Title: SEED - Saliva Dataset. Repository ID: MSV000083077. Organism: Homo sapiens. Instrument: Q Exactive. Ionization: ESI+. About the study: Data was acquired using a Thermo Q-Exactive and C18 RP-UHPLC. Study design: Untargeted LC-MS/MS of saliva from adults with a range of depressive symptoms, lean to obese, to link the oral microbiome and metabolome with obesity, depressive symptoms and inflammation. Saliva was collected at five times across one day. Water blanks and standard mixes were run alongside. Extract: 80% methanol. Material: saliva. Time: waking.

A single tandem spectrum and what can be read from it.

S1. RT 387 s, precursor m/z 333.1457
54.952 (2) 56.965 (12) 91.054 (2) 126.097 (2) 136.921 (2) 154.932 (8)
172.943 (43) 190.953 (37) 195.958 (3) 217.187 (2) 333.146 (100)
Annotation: Ion formula probably C20H22NaO3+. This ion alone may not settle the call.
